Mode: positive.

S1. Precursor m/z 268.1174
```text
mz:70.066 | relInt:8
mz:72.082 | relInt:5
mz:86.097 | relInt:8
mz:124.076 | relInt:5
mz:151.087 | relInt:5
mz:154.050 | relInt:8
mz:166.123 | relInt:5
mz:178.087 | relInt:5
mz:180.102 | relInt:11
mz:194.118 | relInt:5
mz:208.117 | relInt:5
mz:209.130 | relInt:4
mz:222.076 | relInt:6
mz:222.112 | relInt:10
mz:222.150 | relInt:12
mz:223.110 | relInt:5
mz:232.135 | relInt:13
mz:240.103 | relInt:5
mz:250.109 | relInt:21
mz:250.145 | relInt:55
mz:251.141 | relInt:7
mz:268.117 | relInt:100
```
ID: Precursor loses H2O to 250.109, CH2O2 to 222.112, C2H6O to 222.076. Small ions: 166.123 C10H16NO+, 154.050 C7H8NO3+, 151.087 C8H11N2O+, 124.076 C7H10NO+, 86.097 C5H12N+. RT 7.8 min.

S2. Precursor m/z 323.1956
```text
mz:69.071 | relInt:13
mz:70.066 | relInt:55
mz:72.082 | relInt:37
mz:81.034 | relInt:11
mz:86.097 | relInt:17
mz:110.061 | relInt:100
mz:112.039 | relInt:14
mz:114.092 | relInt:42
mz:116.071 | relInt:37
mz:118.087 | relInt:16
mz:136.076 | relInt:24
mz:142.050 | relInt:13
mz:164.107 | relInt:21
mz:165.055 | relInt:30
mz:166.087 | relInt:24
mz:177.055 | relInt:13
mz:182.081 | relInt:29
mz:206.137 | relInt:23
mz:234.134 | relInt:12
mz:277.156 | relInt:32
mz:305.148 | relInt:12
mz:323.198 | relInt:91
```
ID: Best ion formula, uncertain: C17H27N2O4+. Estimated probability 0.56. RT 7.8 min.
Peak formulas, by exact mass: m/z 323.198 C17H27N2O4+ precursor | m/z 277.156 C15H21N2O3+ (loss of C2H6O) | m/z 182.081 C9H12NO3+ | m/z 177.055 C10H9O3+ | m/z 166.087 C9H12NO2+ | m/z 165.055 C9H9O3+ | m/z 164.107 C10H14NO+ | m/z 142.050 C6H8NO3+ | m/z 136.076 C8H10NO+ | m/z 118.087 C5H12NO2+ | m/z 116.071 C5H10NO2+ | m/z 114.092 C6H12NO+ | m/z 112.039 C5H6NO2+ | m/z 110.061 C6H8NO+ | m/z 86.097 C5H12N+ | m/z 81.034 C5H5O+ | m/z 72.082 C4H10N+ | m/z 70.066 C4H8N+ | m/z 69.071 C5H9+

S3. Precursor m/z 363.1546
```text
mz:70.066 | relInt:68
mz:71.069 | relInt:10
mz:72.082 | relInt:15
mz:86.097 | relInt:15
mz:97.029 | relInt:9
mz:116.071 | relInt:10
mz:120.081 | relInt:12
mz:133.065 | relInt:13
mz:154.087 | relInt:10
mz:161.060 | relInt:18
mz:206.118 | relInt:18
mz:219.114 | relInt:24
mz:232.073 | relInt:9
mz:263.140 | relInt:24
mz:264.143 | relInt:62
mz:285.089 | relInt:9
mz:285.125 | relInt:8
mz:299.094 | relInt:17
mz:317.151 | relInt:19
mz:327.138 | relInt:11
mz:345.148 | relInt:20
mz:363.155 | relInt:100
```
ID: Best ion formula, uncertain: C18H23N2O6+. A better scan would help confirm this. Estimated probability 0.74. RT 7.8 min.
Peak formulas, by exact mass: m/z 363.155 C18H23N2O6+ precursor | m/z 317.151 C17H21N2O4+ (loss of CH2O2) | m/z 285.125 C16H17N2O3+ (loss of C2H6O3) | m/z 285.089 C15H13N2O4+ (loss of C3H10O2) | m/z 263.140 C14H19N2O3+ | m/z 219.114 C12H15N2O2+ | m/z 206.118 C12H16NO2+ | m/z 161.060 C10H9O2+ | m/z 154.087 C8H12NO2+ | m/z 133.065 C9H9O+ | m/z 120.081 C8H10N+ | m/z 116.071 C5H10NO2+ | m/z 97.029 C5H5O2+ | m/z 86.097 C5H12N+ | m/z 72.082 C4H10N+ | m/z 70.066 C4H8N+

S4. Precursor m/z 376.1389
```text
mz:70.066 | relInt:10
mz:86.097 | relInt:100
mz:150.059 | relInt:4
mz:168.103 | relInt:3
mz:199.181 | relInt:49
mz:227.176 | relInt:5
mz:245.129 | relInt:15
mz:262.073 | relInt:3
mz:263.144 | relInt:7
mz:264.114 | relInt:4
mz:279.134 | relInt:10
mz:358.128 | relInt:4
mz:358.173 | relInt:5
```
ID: Small ions: 86.097 C5H12N+, 70.066 C4H8N+. RT 7.8 min.

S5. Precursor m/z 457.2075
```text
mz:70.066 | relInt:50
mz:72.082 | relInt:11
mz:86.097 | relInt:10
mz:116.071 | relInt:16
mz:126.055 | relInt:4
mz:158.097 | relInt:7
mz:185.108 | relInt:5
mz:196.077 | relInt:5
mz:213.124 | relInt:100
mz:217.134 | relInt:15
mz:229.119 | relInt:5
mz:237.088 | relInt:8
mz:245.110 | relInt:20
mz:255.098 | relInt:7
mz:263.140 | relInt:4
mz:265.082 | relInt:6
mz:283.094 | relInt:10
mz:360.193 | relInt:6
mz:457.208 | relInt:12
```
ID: Tentative formulas, best first: C23H29N4O6+ (score 0.54, explains 91%). The first would be C23H28N4O6 as [M+H]+. If C23H29N4O6+: peaks explained: 360.193 C19H26N3O4+, 283.094 C12H15N2O6+, 265.082 C12H13N2O5+, 255.098 C11H15N2O5+, 237.088 C11H13N2O4+, 229.119 C10H17N2O4+, 217.134 C13H17N2O+, 213.124 C10H17N2O3+, 196.077 C13H10NO+, 185.108 C12H13N2+, 158.097 C11H12N+, 116.071 C5H10NO2+, 86.097 C5H12N+, 72.082 C4H10N+, 70.066 C4H8N+. RT 7.8 min.

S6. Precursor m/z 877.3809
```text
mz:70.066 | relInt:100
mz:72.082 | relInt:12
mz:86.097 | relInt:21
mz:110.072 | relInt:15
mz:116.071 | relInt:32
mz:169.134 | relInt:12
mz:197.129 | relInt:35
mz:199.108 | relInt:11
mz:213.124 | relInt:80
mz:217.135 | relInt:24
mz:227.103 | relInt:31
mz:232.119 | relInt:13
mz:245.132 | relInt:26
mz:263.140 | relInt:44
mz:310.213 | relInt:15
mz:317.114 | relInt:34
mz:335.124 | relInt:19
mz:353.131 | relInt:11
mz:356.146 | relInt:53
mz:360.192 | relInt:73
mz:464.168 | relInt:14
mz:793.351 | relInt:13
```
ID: Small ions: 169.134 C9H17N2O+, 116.071 C5H10NO2+, 110.072 C5H8N3+, 86.097 C5H12N+, 72.082 C4H10N+, 70.066 C4H8N+. RT 7.8 min.

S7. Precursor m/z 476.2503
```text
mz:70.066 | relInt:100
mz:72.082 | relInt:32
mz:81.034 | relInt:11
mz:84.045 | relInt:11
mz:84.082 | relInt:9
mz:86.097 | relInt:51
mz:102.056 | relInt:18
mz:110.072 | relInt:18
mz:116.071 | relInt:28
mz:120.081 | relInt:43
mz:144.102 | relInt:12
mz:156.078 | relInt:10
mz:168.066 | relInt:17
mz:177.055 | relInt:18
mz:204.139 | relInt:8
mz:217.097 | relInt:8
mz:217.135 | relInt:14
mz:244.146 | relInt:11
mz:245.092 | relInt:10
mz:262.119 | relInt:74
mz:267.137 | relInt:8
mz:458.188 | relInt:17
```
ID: Tentative formulas, best first: C23H34N5O6+ (score 0.12, explains 96%). Small ions: 168.066 C8H10NO3+, 156.078 C6H10N3O2+, 144.102 C7H14NO2+, 120.081 C8H10N+, 116.071 C5H10NO2+, 110.072 C5H8N3+, 102.056 C4H8NO2+, 86.097 C5H12N+, 84.082 C5H10N+, 84.045 C4H6NO+, 81.034 C5H5O+, 72.082 C4H10N+, 70.066 C4H8N+. RT 7.8 min.

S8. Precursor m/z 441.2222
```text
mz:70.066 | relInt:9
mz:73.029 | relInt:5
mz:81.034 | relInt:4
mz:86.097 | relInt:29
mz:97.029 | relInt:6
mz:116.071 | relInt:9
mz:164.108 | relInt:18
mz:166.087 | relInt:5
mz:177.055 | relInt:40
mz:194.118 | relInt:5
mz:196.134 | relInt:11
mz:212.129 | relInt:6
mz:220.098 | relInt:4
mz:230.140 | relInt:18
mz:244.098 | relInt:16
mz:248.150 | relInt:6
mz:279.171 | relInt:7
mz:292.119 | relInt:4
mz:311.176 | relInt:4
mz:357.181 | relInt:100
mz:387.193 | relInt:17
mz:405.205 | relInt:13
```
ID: Tentative formulas, best first: C21H33N2O8+ (score 0.18, explains 95%). Precursor loses 3 H2O to 387.193. Small ions: 164.108 C10H14NO+, 116.071 C5H10NO2+, 97.029 C5H5O2+, 86.097 C5H12N+, 73.029 C3H5O2+, 70.066 C4H8N+. RT 7.8 min.

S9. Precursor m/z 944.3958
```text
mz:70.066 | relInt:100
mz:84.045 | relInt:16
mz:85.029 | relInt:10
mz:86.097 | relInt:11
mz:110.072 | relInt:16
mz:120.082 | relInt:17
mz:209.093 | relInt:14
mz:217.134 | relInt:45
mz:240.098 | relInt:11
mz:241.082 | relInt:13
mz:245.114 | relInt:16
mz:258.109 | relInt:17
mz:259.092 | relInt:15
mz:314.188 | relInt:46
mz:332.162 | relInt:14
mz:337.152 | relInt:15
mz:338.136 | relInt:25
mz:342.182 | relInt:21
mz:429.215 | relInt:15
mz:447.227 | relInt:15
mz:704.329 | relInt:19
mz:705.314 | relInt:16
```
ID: Small ions: 120.082 C8H10N+, 110.072 C5H8N3+, 86.097 C5H12N+, 85.029 C4H5O2+, 84.045 C4H6NO+, 70.066 C4H8N+. RT 7.8 min.

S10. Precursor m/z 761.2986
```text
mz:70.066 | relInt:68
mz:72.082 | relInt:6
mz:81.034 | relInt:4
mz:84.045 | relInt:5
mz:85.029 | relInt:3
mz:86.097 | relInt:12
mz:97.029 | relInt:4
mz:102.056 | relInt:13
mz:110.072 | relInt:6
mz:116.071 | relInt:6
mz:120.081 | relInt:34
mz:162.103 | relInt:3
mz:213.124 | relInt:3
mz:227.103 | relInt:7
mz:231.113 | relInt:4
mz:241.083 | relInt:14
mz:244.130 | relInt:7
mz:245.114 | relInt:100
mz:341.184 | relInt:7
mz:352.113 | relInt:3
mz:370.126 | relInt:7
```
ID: Small ions: 120.081 C8H10N+, 116.071 C5H10NO2+, 110.072 C5H8N3+, 102.056 C4H8NO2+, 86.097 C5H12N+, 72.082 C4H10N+, 70.066 C4H8N+. RT 7.8 min.

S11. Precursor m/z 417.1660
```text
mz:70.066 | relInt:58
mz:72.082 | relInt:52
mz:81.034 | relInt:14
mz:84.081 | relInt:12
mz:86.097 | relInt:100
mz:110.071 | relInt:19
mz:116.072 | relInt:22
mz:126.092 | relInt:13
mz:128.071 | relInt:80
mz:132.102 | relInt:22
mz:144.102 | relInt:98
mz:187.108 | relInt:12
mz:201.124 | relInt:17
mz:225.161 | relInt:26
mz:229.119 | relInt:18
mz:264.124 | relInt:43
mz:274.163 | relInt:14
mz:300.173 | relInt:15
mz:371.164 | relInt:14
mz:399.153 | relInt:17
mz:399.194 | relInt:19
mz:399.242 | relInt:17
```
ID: Tentative formulas, best first: C21H25N2O7+ (score 0.86, explains 73%). The first would be C21H24N2O7 as [M+H]+. If C21H25N2O7+: assigned ions: 264.124 C14H18NO4+, 229.119 C10H17N2O4+, 201.124 C9H17N2O3+, 187.108 C8H15N2O3+, 144.102 C7H14NO2+, 132.102 C6H14NO2+, 128.071 C6H10NO2+, 126.092 C7H12NO+, 116.072 C5H10NO2+, 86.097 C5H12N+, 84.081 C5H10N+, 81.034 C5H5O+, 72.082 C4H10N+, 70.066 C4H8N+. RT 7.8 min.

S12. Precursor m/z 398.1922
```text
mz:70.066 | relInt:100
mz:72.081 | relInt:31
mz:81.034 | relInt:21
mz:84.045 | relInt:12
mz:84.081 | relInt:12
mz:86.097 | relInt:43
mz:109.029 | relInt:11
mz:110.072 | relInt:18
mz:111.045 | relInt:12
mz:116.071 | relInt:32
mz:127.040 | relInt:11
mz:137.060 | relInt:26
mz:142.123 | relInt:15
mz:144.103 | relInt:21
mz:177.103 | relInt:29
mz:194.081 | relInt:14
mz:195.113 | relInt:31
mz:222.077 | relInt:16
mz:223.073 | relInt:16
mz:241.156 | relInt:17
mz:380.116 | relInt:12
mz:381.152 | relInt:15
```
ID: Best ion formula, uncertain: C18H28N3O7+. Estimated probability 0.57. RT 7.8 min.
Peak formulas, by exact mass: m/z 241.156 C12H21N2O3+ | m/z 223.073 C10H11N2O4+ | m/z 222.077 C11H12NO4+ | m/z 195.113 C10H15N2O2+ | m/z 194.081 C10H12NO3+ | m/z 177.103 C10H13N2O+ | m/z 144.103 C7H14NO2+ | m/z 142.123 C8H16NO+ | m/z 137.060 C8H9O2+ | m/z 127.040 C6H7O3+ | m/z 116.071 C5H10NO2+ | m/z 111.045 C6H7O2+ | m/z 110.072 C5H8N3+ | m/z 109.029 C6H5O2+ | m/z 86.097 C5H12N+ | m/z 84.081 C5H10N+ | m/z 84.045 C4H6NO+ | m/z 81.034 C5H5O+ | m/z 72.081 C4H10N+ | m/z 70.066 C4H8N+

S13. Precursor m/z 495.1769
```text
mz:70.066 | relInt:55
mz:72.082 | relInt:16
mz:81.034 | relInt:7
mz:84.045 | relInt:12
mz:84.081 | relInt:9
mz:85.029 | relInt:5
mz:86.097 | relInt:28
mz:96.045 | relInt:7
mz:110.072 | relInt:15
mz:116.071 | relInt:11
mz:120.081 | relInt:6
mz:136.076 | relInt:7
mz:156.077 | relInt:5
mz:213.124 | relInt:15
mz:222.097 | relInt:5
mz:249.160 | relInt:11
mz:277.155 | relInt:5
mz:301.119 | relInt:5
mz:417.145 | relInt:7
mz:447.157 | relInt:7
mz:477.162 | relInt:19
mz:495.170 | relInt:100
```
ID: Small ions: 156.077 C6H10N3O2+, 136.076 C8H10NO+, 120.081 C8H10N+, 116.071 C5H10NO2+, 110.072 C5H8N3+, 96.045 C5H6NO+, 86.097 C5H12N+, 85.029 C4H5O2+, 84.081 C5H10N+, 84.045 C4H6NO+, 81.034 C5H5O+, 72.082 C4H10N+, 70.066 C4H8N+. RT 7.8 min.

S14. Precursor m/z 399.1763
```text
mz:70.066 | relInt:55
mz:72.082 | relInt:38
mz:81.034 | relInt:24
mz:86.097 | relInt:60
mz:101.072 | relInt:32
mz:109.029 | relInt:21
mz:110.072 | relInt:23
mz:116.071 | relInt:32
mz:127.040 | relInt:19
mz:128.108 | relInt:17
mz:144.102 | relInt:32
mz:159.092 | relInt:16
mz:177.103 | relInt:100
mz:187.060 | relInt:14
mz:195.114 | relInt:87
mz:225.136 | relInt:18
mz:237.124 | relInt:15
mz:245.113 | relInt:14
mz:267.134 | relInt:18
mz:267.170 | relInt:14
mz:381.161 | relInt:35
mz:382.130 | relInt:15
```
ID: Tentative formulas, best first: C18H27N2O8+ (score 0.40, explains 79%). Precursor loses C5H8O4 to 267.134, C6H10O5 to 237.124. Small ions: 159.092 C10H11N2+, 144.102 C7H14NO2+, 128.108 C7H14NO+, 127.040 C6H7O3+, 116.071 C5H10NO2+, 110.072 C5H8N3+, 109.029 C6H5O2+, 101.072 C4H9N2O+, 86.097 C5H12N+, 81.034 C5H5O+, 72.082 C4H10N+, 70.066 C4H8N+. RT 7.8 min.

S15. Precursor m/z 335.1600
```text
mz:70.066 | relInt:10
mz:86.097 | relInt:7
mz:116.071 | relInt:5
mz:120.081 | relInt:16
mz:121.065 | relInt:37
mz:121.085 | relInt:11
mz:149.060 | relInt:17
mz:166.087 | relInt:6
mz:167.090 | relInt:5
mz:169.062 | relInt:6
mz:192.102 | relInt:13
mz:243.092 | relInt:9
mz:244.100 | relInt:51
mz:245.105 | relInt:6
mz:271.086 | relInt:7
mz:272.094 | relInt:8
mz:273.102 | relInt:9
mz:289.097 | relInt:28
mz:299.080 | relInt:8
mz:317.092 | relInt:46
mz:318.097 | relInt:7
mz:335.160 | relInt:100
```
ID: Likely formula C17H22N2O5 ([M+H]+, ion C17H23N2O5+). Estimated probability 0.72. RT 7.8 min.
Peak formulas, by exact mass: m/z 335.160 C17H23N2O5+ precursor | m/z 289.097 C15H15NO5+• | m/z 271.086 C15H13NO4+• | m/z 244.100 C17H12N2+• | m/z 192.102 C11H14NO2+ | m/z 169.062 C7H9N2O3+ | m/z 166.087 C9H12NO2+ | m/z 149.060 C9H9O2+ | m/z 121.065 C8H9O+ | m/z 120.081 C8H10N+ | m/z 116.071 C5H10NO2+ | m/z 86.097 C5H12N+ | m/z 70.066 C4H8N+

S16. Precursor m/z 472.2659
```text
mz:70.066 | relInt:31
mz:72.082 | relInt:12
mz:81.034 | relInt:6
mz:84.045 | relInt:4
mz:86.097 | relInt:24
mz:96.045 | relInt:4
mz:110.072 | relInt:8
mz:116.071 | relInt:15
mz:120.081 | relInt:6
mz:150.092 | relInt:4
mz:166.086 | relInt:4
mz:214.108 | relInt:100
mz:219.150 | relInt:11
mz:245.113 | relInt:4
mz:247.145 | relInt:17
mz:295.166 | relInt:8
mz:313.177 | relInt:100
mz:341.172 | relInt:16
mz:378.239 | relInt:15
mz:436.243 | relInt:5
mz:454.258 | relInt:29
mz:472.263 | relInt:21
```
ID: Likely formula C22H37N3O8 ([M+H]+, ion C22H38N3O8+). Estimated probability 0.84. RT 7.8 min.
Peak formulas, by exact mass: m/z 472.263 C22H38N3O8+ precursor | m/z 454.258 C22H36N3O7+ (loss of H2O) | m/z 341.172 C16H25N2O6+ | m/z 313.177 C15H25N2O5+ | m/z 295.166 C15H23N2O4+ | m/z 247.145 C14H19N2O2+ | m/z 219.150 C13H19N2O+ | m/z 214.108 C10H16NO4+ | m/z 120.081 C8H10N+ | m/z 116.071 C5H10NO2+ | m/z 110.072 C5H8N3+ | m/z 96.045 C5H6NO+ | m/z 86.097 C5H12N+ | m/z 84.045 C4H6NO+ | m/z 81.034 C5H5O+ | m/z 72.082 C4H10N+ | m/z 70.066 C4H8N+

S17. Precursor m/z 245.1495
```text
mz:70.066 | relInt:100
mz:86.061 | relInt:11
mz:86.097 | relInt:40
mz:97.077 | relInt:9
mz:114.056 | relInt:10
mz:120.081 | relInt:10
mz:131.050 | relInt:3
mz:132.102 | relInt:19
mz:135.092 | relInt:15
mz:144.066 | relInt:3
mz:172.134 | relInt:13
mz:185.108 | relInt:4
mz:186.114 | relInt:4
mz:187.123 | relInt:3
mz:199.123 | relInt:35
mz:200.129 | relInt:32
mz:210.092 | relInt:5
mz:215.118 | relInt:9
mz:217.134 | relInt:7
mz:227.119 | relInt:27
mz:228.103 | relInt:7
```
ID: Likely formula C11H20N2O4 ([M+H]+, ion C11H21N2O4+). Class: Carboxylic acids and derivatives. Estimated probability 0.80. RT 7.8 min.
Peak formulas, by exact mass: m/z 200.129 C10H18NO3+ (loss of CH3NO) | m/z 186.114 C9H16NO3+ (loss of C2H5NO) | m/z 172.134 C9H18NO2+ (loss of C2H3NO2) | m/z 135.092 C8H11N2+ | m/z 132.102 C6H14NO2+ | m/z 120.081 C8H10N+ | m/z 114.056 C5H8NO2+ | m/z 97.077 C5H9N2+ | m/z 86.097 C5H12N+ | m/z 86.061 C4H8NO+ | m/z 70.066 C4H8N+

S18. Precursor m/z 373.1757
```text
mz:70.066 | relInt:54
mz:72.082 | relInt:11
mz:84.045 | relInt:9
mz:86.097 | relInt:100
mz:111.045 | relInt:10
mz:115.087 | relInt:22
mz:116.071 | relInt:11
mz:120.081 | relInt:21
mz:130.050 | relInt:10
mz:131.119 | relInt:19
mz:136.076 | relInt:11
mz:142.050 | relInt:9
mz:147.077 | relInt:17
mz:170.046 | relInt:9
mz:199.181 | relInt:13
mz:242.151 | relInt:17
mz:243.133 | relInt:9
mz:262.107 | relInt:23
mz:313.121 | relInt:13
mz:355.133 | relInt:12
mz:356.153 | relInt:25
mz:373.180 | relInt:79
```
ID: Tentative formulas, best first: C20H25N2O5+ (score 0.59, explains 68%). The first would be C20H24N2O5 as [M+H]+. If C20H25N2O5+: fragment formulas: 313.121 C17H17N2O4+, 170.046 C7H8NO4+, 147.077 C5H11N2O3+, 142.050 C6H8NO3+, 136.076 C8H10NO+, 131.119 C6H15N2O+, 130.050 C5H8NO3+, 120.081 C8H10N+, 116.071 C5H10NO2+, 115.087 C5H11N2O+, 111.045 C6H7O2+, 86.097 C5H12N+, 84.045 C4H6NO+, 72.082 C4H10N+, 70.066 C4H8N+. RT 7.8 min.

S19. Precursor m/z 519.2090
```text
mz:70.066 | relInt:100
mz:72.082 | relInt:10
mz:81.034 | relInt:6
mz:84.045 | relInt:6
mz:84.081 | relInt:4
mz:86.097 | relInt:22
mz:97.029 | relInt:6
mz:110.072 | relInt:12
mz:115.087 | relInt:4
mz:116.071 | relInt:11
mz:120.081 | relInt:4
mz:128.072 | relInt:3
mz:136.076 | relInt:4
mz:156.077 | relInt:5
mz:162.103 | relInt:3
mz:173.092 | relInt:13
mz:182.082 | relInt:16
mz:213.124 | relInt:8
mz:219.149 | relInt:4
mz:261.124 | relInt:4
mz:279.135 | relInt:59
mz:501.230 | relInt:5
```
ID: Small ions: 173.092 C7H13N2O3+, 116.071 C5H10NO2+, 110.072 C5H8N3+, 97.029 C5H5O2+, 86.097 C5H12N+, 84.045 C4H6NO+, 81.034 C5H5O+, 72.082 C4H10N+, 70.066 C4H8N+. RT 7.8 min.

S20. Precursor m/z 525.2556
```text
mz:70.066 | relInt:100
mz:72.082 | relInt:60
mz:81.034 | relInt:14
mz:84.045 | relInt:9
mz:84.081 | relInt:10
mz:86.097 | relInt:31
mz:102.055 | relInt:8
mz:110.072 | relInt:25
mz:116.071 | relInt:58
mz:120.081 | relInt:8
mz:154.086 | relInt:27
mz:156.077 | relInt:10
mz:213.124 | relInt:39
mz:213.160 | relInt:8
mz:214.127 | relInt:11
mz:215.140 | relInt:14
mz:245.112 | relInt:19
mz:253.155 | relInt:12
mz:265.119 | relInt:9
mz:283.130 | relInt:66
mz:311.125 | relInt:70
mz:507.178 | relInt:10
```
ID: Small ions: 156.077 C6H10N3O2+, 120.081 C8H10N+, 116.071 C5H10NO2+, 110.072 C5H8N3+, 102.055 C4H8NO2+, 86.097 C5H12N+, 84.081 C5H10N+, 84.045 C4H6NO+, 81.034 C5H5O+, 72.082 C4H10N+, 70.066 C4H8N+. RT 7.8 min.

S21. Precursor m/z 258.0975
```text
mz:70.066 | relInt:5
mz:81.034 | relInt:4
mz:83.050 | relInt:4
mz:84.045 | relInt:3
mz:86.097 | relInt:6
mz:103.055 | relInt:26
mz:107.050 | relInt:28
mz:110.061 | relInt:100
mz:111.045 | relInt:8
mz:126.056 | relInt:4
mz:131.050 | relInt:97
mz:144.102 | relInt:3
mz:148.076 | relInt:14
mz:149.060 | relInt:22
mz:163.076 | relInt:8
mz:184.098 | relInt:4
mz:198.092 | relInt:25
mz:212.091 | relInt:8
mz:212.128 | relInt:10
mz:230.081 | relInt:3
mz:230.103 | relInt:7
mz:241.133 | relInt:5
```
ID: Likely O=C(O)CCC(NCc1ccc(CO)o1)C(=O)O or a close isomer (C11H15NO6, [M+H]+). Estimated probability 0.79. RT 7.8 min.
Peak formulas, by exact mass: m/z 230.103 C10H16NO5+ (loss of CO) | m/z 163.076 C10H11O2+ (loss of CH5NO4) | m/z 149.060 C9H9O2+ | m/z 148.076 C9H10NO+ | m/z 131.050 C9H7O+ | m/z 111.045 C6H7O2+ | m/z 110.061 C6H8NO+ | m/z 107.050 C7H7O+ | m/z 103.055 C8H7+ | m/z 86.097 C5H12N+ | m/z 83.050 C5H7O+ | m/z 81.034 C5H5O+ | m/z 70.066 C4H8N+
Possible structures for C11H15NO6 [M+H]+ (probability): O=C(O)CCC(NCc1ccc(CO)o1)C(=O)O 0.25 | none of these 0.75

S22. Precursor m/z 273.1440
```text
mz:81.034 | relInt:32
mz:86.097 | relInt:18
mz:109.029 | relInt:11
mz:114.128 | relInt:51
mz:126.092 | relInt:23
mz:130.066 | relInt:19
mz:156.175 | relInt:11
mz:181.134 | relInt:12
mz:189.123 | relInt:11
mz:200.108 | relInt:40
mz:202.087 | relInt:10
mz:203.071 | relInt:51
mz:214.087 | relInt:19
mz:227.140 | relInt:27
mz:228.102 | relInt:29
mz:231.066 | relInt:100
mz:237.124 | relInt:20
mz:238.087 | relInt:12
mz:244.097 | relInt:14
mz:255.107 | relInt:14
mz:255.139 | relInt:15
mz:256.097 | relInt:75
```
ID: Best ion formula, uncertain: C12H21N2O5+. Another ion of the same compound would help confirm this. Much of the strong signal is not assigned to this ion. RT 7.8 min.

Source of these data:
Source given for the study: cereal vinegar sediment (food)
Instrument: Q Exactive HF-X
Extract: 80% methanol
Method: positive mode, HSS T3, Q Exactive HF-X
Material: cereal vinegar sediment
Study: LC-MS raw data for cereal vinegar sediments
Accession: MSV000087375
